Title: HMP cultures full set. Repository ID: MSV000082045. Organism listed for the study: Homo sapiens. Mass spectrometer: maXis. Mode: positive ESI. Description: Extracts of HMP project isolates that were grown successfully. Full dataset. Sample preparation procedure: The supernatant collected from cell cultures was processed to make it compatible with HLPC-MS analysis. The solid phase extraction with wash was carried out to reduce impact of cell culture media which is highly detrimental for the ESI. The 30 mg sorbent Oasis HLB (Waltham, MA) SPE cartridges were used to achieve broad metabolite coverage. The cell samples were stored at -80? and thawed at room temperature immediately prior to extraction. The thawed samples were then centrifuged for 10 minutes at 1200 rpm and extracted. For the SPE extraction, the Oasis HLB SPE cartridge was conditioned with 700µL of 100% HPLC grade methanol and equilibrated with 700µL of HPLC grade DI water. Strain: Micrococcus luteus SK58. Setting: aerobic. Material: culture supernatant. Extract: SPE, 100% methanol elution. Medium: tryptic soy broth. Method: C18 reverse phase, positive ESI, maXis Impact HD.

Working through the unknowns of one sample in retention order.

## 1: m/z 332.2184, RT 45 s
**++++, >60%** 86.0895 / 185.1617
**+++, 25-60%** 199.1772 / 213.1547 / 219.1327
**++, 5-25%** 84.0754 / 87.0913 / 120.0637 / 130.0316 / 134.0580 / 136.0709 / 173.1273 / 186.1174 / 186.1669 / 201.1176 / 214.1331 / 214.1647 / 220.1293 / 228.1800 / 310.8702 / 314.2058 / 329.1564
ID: Composition C15H30N3O5+; not identified further. This scan alone may not settle the call.

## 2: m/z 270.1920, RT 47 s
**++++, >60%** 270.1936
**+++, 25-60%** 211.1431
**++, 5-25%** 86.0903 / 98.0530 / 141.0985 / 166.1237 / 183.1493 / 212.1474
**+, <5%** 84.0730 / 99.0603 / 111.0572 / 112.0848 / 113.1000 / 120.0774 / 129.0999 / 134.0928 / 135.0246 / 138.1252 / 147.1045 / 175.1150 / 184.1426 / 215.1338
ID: Ion C12H24N5O2+, likely [M+H]+ of C12H23N5O2; structure open. Class: Carboxylic acids and derivatives.
Possible structures for C12H23N5O2 [M+H]+ (probability): cyclo(L-Leu-Arg), CC(C)CC1NC(=O)C(CCCNC(=N)N)NC1=O: 0.15; not listed: 0.85
Annotated peaks: 270.1936 C12H24N5O2+ (precursor); 211.1431 C11H19N2O2+ loss of CH5N3; 184.1426 C9H18N3O+ loss of C3H6N2O; 183.1493 C10H19N2O+ loss of C2H5N3O; 134.0928 C4H12N3O2+; 120.0774 C3H10N3O2+

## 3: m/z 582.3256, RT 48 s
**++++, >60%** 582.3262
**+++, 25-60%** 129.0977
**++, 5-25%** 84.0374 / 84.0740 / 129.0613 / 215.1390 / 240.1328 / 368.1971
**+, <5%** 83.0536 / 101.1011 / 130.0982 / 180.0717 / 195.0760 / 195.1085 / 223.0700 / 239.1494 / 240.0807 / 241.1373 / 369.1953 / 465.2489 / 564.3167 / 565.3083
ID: Ion C26H44N7O8+, likely [M+H]+ of C26H43N7O8; structure open.

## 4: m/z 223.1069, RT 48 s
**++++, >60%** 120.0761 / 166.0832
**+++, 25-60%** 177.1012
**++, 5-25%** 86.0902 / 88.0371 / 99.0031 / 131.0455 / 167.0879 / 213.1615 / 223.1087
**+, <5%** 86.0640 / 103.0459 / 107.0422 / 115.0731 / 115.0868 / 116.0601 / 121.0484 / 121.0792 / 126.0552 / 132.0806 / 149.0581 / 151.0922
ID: Composition C11H15N2O3+; not identified further. This scan alone may not settle the call. Some main peaks are unassigned, so the spectrum may be mixed.

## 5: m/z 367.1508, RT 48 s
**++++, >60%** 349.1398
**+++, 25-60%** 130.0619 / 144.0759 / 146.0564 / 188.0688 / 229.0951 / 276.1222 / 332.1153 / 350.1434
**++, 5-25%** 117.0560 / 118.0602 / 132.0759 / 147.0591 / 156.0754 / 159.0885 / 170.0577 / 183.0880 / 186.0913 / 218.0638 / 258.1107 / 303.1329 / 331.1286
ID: [M+H]+ of C17H22N2O7; probably 1-beta-D-Glucopyranosyl-L-tryptophan, NC(Cc1cn(C2OC(CO)C(O)C(O)C2O)c2ccccc12)C(=O)O or a near isomer.
Possible structures for C17H22N2O7 [M+H]+ (probability): Tryptophan 2-C-mannoside, NC(Cc1c(C2OC(CO)C(O)C(O)C2O)[nH]c2ccccc12)C(=O)O: 0.30; 1-beta-D-Glucopyranosyl-L-tryptophan, NC(Cc1cn(C2OC(CO)C(O)C(O)C2O)c2ccccc12)C(=O)O: 0.22; O=C(O)C1Cc2c([nH]c3ccccc23)C(C(O)C(O)C(O)C(O)CO)N1: 0.03; not listed: 0.45
Annotated peaks: 349.1398 C17H21N2O6+ loss of H2O; 331.1286 C17H19N2O5+ loss of 2 H2O; 303.1329 C16H19N2O4+ loss of CH2O2 + H2O; 276.1222 C15H18NO4+ loss of C2H5NO3; 258.1107 C15H16NO3+; 229.0951 C13H13N2O2+; 218.0638 C8H12NO6+; 188.0688 C11H10NO2+; 186.0913 C12H12NO+; 170.0577 C8H10O4+•

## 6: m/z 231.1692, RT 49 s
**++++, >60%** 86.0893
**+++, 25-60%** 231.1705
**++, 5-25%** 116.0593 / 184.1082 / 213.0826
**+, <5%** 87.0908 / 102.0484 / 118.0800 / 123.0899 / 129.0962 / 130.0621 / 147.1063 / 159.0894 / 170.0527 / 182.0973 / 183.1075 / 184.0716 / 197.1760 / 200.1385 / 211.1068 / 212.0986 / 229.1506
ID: Composition C11H23N2O3+; not identified further. This scan alone may not settle the call. Some main peaks are unassigned, so the spectrum may be mixed.

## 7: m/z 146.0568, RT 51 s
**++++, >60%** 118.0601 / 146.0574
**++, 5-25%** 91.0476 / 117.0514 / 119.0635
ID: Best ion formula, uncertain: C7H9NNaO+. This scan alone may not settle the call.

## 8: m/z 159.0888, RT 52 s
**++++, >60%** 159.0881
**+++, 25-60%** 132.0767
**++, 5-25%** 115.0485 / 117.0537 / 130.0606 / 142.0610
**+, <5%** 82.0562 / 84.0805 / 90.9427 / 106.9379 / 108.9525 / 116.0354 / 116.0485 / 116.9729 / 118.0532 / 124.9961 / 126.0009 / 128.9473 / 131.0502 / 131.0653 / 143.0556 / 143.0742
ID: Best ion formula, uncertain: C5H11N4O2+. Possibly formed in the source.
Annotated peaks: 159.0881 C5H11N4O2+ (precursor); 143.0556 C4H7N4O2+ loss of CH4; 142.0610 C5H8N3O2+ loss of NH3; 132.0767 C4H10N3O2+ loss of HCN; 130.0606 C4H8N3O2+ loss of CH3N

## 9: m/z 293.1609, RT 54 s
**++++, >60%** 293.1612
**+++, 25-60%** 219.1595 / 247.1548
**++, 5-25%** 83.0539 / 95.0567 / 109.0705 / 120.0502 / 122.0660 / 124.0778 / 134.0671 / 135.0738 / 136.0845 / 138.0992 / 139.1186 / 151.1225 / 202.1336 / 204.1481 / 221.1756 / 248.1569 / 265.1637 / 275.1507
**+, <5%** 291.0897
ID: Best ion formula, uncertain: C14H21N4O3+. This scan alone may not settle the call.
Annotated peaks: 293.1612 C14H21N4O3+ (precursor); 275.1507 C14H19N4O2+ loss of H2O; 265.1637 C13H21N4O2+ loss of CO; 247.1548 C13H19N4O+ loss of CH2O2; 221.1756 C12H21N4+ loss of C2O3; 219.1595 C12H19N4+ loss of C2H2O3; 204.1481 C12H18N3+ loss of C2H3NO3; 202.1336 C12H16N3+ loss of C2H5NO3; 151.1225 C9H15N2+

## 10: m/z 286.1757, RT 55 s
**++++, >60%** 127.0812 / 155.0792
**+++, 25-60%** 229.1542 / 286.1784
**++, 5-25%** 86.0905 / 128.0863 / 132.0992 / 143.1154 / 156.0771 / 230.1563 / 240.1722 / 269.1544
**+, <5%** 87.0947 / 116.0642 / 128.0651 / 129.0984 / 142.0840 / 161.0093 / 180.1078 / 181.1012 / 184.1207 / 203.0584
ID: Ion C13H24N3O4+, likely [M+H]+ of C13H23N3O4; structure open. Some main peaks are unassigned, so the spectrum may be mixed.

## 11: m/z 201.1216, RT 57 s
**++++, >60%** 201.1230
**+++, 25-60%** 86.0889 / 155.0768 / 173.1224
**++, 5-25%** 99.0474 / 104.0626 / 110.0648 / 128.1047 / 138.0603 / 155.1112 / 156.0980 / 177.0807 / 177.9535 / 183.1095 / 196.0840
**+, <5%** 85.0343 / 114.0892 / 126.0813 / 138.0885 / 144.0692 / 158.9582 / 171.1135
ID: Composition C9H17N2O3+; not identified further. This scan alone may not settle the call. Some main peaks are unassigned, so the spectrum may be mixed.

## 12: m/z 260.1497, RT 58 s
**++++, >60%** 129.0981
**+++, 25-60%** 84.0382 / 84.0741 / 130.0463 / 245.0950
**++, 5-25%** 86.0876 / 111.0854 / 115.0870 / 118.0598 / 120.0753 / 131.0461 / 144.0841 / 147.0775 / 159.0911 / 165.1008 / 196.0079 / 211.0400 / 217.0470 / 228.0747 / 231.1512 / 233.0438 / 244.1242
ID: By mass alone: 159.0911 C10H11N2+, 115.0870 C5H11N2O+. Commonly read as 159.0911 (tryptophan immonium), though other structures fit.

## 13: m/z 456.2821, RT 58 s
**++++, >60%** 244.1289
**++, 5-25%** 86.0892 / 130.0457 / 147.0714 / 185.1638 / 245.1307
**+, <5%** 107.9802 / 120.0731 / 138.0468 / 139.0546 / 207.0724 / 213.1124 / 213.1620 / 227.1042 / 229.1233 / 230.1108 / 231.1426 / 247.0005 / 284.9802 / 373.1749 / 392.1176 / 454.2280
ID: Best ion formula, uncertain: C21H38N5O6+. This scan alone may not settle the call.
Annotated peaks: 244.1289 C10H18N3O4+; 185.1638 C10H21N2O+

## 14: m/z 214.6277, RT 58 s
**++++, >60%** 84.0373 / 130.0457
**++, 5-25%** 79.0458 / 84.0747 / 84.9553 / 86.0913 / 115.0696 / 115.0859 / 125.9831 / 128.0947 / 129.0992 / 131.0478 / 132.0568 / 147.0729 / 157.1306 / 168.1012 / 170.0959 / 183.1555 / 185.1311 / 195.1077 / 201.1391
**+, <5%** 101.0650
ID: Unknown.

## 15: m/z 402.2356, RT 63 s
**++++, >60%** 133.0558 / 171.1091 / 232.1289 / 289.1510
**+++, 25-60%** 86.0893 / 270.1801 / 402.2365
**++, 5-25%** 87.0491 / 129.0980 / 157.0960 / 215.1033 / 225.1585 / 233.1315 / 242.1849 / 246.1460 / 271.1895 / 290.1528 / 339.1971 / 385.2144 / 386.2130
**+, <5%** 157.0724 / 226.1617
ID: Ion C17H32N5O6+, likely [M+H]+ of C17H31N5O6; structure open.

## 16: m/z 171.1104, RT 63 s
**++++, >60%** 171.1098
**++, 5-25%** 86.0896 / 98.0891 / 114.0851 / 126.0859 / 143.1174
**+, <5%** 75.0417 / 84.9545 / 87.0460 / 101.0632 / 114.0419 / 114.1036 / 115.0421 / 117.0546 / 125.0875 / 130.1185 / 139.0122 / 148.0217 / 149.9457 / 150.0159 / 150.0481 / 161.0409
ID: No confident match or formula.

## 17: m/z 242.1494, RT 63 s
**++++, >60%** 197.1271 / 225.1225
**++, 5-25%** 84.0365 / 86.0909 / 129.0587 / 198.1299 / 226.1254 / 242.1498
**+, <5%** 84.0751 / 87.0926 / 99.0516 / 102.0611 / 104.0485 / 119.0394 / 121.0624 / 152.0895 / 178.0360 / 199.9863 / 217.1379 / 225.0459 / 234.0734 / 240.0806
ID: Ion C11H20N3O3+, likely [M+H]+ of C11H19N3O3; structure open. This scan alone may not settle the call.
Annotated peaks: 242.1498 C11H20N3O3+ (precursor); 225.1225 C11H17N2O3+ loss of NH3; 197.1271 C10H17N2O2+ loss of CH3NO

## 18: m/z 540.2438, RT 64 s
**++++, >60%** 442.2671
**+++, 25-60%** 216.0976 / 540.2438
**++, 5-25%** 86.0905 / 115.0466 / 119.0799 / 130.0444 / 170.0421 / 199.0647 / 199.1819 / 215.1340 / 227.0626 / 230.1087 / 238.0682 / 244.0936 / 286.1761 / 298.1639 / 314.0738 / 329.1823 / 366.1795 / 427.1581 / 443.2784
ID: Ion C20H39N5O10P+, likely [M+H]+ of C20H38N5O10P; structure open.
Annotated peaks: 540.2438 C20H39N5O10P+ (precursor); 442.2671 C20H36N5O6+ loss of H3PO4; 427.1581 C14H28N4O9P+; 314.0738 C8H17N3O8P+; 238.0682 C5H13N5O4P+

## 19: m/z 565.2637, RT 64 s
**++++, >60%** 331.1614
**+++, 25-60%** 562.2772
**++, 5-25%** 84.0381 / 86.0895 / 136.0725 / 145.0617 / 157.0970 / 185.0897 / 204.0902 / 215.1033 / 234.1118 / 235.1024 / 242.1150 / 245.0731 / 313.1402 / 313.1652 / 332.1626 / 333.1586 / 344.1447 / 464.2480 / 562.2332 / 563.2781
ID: Ion C25H37N6O9+, likely [M+H]+ of C25H36N6O9; structure open. Class: Polypeptides. This scan alone may not settle the call.
Possible structures for C25H36N6O9 [M+H]+ (probability): CC(N)C(=O)NC(Cc1ccc(O)cc1)C(=O)N1CCCC1C(=O)NC(CO)C(=O)NCC(=O)NC(C)C(=O)O (in silico): 0.08; CC(NC(=O)CNC(=O)C(CO)NC(=O)C1CCCN1C(=O)C(C)NC(=O)C(N)Cc1ccc(O)cc1)C(=O)O (in silico): 0.03; not listed: 0.89
Annotated peaks: 464.2480 C22H34N5O6+; 344.1447 C14H22N3O7+; 333.1586 C9H25N4O9+; 331.1614 C13H23N4O6+; 245.0731 C4H13N4O8+; 235.1024 C7H15N4O5+; 234.1118 C13H16NO3+; 185.0897 C6H11N5O2+•; 157.0970 C7H13N2O2+

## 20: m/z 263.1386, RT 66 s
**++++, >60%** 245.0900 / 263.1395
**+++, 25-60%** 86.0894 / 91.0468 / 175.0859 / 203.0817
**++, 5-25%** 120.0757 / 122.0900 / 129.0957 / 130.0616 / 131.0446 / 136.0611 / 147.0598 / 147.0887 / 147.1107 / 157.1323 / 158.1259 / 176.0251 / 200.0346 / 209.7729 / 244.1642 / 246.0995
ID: Best ion formula, uncertain: C14H19N2O3+. This scan alone may not settle the call. Some main peaks are unassigned, so the spectrum may be mixed.

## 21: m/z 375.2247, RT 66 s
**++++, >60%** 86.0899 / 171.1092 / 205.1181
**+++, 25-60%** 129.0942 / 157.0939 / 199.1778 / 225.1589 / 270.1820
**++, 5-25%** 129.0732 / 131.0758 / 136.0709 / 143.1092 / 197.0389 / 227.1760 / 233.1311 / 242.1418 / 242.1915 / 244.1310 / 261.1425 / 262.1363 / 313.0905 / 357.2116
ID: Best ion formula, uncertain: C16H31N4O6+. This scan alone may not settle the call.

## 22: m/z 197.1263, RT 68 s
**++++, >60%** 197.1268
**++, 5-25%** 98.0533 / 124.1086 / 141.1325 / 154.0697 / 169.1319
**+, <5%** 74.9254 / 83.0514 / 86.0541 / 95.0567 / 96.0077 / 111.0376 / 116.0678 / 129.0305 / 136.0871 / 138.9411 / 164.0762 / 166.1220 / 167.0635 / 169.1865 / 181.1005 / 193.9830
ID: Precursor loses CO to 169.1319. By mass alone: 96.0077 C4H2NO2+.
